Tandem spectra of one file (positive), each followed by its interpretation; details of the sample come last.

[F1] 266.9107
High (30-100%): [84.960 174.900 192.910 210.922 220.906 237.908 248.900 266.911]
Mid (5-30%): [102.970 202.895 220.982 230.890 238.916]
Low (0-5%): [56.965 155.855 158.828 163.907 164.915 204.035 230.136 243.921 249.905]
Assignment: Tentative composition C4H5BrNaO7+. Confidence 0.51. RT = 0.2 min.
Assigned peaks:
- m/z 266.911 precursor
- m/z 248.900 C4H3BrNaO6+ loss of H2O
- m/z 238.916 C3H5BrNaO6+ loss of CO
- m/z 220.906 C3H3BrNaO5+ loss of CH2O2
- m/z 210.922 C2H5BrNaO5+ loss of C2O2
- m/z 202.895 C3HBrNaO4+ loss of CH2O2 + H2O
- m/z 192.910 C2H3BrNaO4+ loss of C2H2O3
- m/z 174.900 C2HBrNaO3+ loss of C2H4O4

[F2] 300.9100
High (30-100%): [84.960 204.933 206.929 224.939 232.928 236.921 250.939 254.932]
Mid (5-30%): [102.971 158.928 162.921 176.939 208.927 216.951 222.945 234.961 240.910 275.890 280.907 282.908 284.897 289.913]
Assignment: Reads as inorganic or metal-containing ion. Confidence 0.80. RT = 0.3 min

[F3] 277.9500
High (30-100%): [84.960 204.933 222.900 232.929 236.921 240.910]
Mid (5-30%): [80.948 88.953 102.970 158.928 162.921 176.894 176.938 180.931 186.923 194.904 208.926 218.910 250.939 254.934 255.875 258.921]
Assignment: Reads as inorganic or metal-containing ion. Confidence 0.65. RT = 0.3 min

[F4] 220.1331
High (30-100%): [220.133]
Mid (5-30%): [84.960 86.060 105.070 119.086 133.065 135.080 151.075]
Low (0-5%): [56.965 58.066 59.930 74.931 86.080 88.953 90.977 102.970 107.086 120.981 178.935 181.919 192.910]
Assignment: Tentative composition C13H18NO2+. Confidence 0.77. RT = 0.3 min.
Assigned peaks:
- m/z 220.133 precursor
- m/z 151.075 C9H11O2+ loss of C4H7N
- m/z 135.080 C9H11O+ loss of C4H7NO
- m/z 133.065 C9H9O+ loss of C4H9NO
- m/z 119.086 C9H11+
- m/z 107.086 C8H11+
- m/z 105.070 C8H9+
- m/z 86.060 C4H8NO+

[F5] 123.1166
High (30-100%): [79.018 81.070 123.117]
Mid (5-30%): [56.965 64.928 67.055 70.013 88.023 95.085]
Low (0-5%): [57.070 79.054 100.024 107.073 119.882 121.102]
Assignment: Tentative composition C9H15+. Confidence 0.63. RT = 2.3 min.
Assigned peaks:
- m/z 123.117 precursor
- m/z 95.085 C7H11+ loss of C2H4
- m/z 81.070 C6H9+ loss of C3H6
- m/z 79.054 C6H7+ loss of C3H8
- m/z 67.055 C5H7+ loss of C4H8

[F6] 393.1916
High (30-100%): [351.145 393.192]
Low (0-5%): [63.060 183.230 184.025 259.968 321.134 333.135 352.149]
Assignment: Neutral losses: C3H6 to 351.145. Candidate ion formulas, none certain: C21H29O7+ 0.25. RT = 2.9 min

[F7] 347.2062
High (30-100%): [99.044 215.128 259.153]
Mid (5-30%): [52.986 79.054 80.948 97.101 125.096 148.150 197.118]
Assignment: Ion C17H31O7+, likely [M+H]+ of C17H30O7; structure open. Confidence 0.83. RT = 3.8 min.
Candidates, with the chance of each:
- 0.48 1,4,7,10,13-pentaoxacyclodocosane-14,22-dione, O=C1CCCCCCCC(=O)OCCOCCOCCOCCO1 as [M+H]+
- 0.10 bis[2-(2-hydroxyethoxy)ethyl] nonanedioate, O=C(CCCCCCCC(=O)OCCOCCO)OCCOCCO as [M+H-H2O]+
- 0.42 other
Assigned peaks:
- m/z 259.153 C13H23O5+ loss of C4H8O2
- m/z 215.128 C11H19O4+
- m/z 197.118 C11H17O3+
- m/z 125.096 C8H13O+
- m/z 99.044 C5H7O2+
- m/z 97.101 C7H13+
- m/z 79.054 C6H7+

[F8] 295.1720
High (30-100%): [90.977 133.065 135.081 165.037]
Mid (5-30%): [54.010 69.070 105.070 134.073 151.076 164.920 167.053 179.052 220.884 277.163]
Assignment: Tentative composition C17H27O2S+. Confidence 0.79. RT = 4.3 min.
Assigned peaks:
- m/z 277.163 C17H25OS+ loss of H2O
- m/z 179.052 C10H11OS+
- m/z 167.053 C9H11OS+
- m/z 165.037 C9H9OS+
- m/z 151.076 C9H11O2+
- m/z 135.081 C9H11O+
- m/z 134.073 C9H10O+•
- m/z 133.065 C9H9O+
- m/z 105.070 C8H9+
- m/z 69.070 C5H9+

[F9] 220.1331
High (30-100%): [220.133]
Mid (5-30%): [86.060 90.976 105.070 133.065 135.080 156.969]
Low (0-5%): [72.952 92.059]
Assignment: Tentative composition C13H18NO2+. Confidence 0.77. RT = 4.3 min.
Assigned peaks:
- m/z 220.133 precursor
- m/z 135.080 C9H11O+ loss of C4H7NO
- m/z 133.065 C9H9O+ loss of C4H9NO
- m/z 105.070 C8H9+
- m/z 86.060 C4H8NO+

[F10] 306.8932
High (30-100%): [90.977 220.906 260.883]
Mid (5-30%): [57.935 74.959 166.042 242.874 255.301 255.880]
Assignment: Reads as inorganic or metal-containing ion. Confidence 0.80. RT = 6.5 min

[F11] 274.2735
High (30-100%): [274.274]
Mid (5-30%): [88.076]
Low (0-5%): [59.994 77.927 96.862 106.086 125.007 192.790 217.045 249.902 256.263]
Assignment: [M+H]+ of C16H35NO2; a weak lead is Lauryldiethanolamine, CCCCCCCCCCCCN(CCO)CCO or something close to it. Confidence 0.63. RT = 7.1 min.
Candidates, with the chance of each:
- 0.63 Lauryldiethanolamine, CCCCCCCCCCCCN(CCO)CCO as [M+H]+
- 0.11 Palmitic acid, CCCCCCCCCCCCCCCC(=O)O as [M+NH4]+
- 0.26 other
Assigned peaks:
- m/z 274.274 precursor
- m/z 256.263 C16H34NO+ loss of H2O
- m/z 106.086 C4H12NO2+
- m/z 88.076 C4H10NO+

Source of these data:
Instrument: Q Exactive
Run type: blank
Title: ONR Primary - Rat - fecal
